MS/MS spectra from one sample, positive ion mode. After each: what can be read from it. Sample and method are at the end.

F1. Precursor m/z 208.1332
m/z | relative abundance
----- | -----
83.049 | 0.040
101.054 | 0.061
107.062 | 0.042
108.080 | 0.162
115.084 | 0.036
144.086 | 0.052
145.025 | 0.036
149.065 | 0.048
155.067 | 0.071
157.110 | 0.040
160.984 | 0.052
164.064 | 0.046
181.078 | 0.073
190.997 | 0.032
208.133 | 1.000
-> Tentative composition C12H18NO2+. Retention 67 s.

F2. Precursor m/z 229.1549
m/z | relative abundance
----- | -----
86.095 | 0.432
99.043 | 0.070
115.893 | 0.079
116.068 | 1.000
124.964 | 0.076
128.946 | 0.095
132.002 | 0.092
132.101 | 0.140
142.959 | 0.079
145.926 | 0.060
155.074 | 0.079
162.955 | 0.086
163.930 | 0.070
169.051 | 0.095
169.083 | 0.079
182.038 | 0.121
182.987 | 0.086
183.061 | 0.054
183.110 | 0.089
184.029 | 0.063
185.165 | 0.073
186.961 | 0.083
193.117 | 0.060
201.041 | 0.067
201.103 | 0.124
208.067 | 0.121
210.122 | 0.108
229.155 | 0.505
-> Ion C11H21N2O3+, likely [M+H]+ of C11H20N2O3; structure open. Much of the strong signal is not assigned to this ion. Retention 98 s.

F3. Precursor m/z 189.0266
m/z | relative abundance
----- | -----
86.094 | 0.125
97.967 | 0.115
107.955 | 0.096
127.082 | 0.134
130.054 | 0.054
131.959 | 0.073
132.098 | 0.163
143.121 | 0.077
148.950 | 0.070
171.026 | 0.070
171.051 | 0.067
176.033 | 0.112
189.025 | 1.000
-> Ion formula C7H6N2NaO3+; adduct and structure open. Another ion of the same compound would help confirm this. Retention 63 s.

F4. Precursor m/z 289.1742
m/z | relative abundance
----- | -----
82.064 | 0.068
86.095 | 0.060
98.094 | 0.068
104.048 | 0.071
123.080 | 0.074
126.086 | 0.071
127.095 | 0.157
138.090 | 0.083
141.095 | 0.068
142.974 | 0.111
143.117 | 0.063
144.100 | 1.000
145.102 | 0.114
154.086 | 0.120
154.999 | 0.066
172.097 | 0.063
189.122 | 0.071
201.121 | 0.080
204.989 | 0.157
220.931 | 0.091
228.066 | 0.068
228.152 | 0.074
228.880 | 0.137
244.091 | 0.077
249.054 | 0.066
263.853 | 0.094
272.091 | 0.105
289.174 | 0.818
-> Low-mass fragments fit 154.086 C8H12NO2+, 123.080 C8H11O+, 86.095 C5H12N+. Retention 65 s.

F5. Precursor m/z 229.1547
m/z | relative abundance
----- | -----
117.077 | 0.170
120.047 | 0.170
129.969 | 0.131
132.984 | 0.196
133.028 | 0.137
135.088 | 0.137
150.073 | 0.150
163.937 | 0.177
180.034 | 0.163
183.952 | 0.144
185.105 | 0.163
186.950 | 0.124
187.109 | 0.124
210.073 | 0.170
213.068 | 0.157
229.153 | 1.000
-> Ion formula C11H21N2O3+; adduct and structure open. A better scan would help confirm this. Retention 61 s.

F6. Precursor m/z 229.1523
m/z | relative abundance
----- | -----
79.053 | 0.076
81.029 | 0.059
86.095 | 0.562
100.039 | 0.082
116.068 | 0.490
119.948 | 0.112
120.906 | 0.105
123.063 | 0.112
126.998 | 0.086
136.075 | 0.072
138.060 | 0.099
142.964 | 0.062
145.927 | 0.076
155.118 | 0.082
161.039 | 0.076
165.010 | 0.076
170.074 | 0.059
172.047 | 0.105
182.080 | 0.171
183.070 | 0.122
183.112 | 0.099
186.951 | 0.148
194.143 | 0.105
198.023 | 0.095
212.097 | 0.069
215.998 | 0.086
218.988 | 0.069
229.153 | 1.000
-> Ion formula C11H21N2O3+; adduct and structure open. A better scan would help confirm this. Retention 97 s.

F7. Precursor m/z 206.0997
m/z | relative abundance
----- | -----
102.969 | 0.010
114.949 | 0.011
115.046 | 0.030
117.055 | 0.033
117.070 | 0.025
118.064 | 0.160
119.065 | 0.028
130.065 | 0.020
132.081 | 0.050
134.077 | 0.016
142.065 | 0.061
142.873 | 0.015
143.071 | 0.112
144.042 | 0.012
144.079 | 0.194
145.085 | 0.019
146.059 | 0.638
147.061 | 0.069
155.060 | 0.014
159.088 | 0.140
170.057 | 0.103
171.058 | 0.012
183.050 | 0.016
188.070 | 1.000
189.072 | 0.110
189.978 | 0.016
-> Low-mass fragments fit 144.079 C10H10N+, 118.064 C8H8N+. Retention 88 s.

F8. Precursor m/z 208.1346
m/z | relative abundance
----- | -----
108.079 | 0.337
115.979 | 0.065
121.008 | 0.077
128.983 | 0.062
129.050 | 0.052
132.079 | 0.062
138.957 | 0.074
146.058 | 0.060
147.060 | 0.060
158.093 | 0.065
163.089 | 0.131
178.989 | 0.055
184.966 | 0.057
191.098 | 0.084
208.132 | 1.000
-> Tentative composition C12H18NO2+. A better scan would help confirm this. Retention 65 s.

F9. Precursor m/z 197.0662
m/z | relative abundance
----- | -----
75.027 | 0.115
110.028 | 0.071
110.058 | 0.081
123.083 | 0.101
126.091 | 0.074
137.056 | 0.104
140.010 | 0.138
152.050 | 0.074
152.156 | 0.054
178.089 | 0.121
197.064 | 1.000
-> Tentative composition C7H9N4O3+. A better scan would help confirm this. Retention 77 s.

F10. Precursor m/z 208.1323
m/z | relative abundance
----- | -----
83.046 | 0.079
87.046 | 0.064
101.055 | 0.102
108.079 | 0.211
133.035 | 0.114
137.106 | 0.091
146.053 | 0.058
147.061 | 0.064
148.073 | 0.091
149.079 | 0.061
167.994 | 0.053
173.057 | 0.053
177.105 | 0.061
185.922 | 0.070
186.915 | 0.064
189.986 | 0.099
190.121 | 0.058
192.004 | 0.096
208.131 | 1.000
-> Tentative composition C12H18NO2+. Retention 68 s.

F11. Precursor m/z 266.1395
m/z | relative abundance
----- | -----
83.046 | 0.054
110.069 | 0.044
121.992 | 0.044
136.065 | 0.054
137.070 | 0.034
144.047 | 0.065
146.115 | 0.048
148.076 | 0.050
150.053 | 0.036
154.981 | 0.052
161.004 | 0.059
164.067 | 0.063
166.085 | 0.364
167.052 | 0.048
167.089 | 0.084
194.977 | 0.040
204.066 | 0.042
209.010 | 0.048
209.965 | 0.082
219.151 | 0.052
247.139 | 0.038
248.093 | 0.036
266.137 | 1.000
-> Tentative composition C14H20NO4+. A better scan would help confirm this. Retention 61 s.

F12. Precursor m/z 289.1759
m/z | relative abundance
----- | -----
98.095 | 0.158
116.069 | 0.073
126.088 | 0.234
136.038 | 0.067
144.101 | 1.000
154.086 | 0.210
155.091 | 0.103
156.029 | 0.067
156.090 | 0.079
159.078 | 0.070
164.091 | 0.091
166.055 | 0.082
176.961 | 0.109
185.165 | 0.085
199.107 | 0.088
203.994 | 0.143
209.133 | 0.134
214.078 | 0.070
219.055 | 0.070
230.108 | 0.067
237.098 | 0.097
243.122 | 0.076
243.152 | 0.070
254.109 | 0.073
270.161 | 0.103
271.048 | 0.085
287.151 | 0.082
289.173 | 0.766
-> Tentative formulas, best first: C13H25N2O5+, score 0.10. Low-mass fragments fit 154.086 C8H12NO2+, 116.069 C5H10NO2+, 98.095 C6H12N+. Retention 66 s.

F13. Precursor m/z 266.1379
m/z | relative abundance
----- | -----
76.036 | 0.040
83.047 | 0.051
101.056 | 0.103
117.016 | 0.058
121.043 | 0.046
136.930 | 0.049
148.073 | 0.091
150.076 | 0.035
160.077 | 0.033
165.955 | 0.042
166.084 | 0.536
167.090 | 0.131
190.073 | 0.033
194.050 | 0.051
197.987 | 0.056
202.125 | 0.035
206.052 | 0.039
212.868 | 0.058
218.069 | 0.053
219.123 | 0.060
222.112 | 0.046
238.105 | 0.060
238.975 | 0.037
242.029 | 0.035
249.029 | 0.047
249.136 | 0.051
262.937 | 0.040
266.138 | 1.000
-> Tentative composition C14H20NO4+. Retention 61 s.
Fragment ions: 266.138 = C14H20NO4+ (precursor) | 238.105 = C12H16NO4+ | 222.112 = C12H16NO3+ | 166.084 = C9H12NO2+ | 150.076 = C5H12NO4+ | 83.047 = C5H7O+

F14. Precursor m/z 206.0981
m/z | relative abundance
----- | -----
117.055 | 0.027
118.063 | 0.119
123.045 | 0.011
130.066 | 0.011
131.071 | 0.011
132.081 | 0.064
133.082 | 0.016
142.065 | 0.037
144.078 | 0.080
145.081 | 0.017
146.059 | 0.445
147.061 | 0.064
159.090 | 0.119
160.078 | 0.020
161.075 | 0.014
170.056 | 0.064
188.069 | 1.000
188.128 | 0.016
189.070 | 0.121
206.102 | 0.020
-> Low-mass fragments fit 132.081 C9H10N+. Retention 87 s.

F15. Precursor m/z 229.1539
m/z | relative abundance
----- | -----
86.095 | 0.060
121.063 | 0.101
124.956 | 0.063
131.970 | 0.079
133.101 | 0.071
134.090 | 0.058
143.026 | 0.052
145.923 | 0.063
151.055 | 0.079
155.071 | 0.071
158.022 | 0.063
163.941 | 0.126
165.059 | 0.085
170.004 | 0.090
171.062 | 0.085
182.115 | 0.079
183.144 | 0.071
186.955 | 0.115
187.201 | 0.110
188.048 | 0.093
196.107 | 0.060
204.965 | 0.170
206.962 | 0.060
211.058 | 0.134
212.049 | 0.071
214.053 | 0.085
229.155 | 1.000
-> Ion formula C11H21N2O3+; adduct and structure open. A better scan would help confirm this. Retention 64 s.

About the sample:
Organism: Homo sapiens
Instrument: maXis impact HD
Preparation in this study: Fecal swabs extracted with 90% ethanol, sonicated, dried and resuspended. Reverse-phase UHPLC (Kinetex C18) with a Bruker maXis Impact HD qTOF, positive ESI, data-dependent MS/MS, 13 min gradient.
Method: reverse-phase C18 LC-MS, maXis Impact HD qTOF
Extract: 90% ethanol-water
Material: stool (fecal swab)
Study: American Gut Phase 1 - Metabolomics
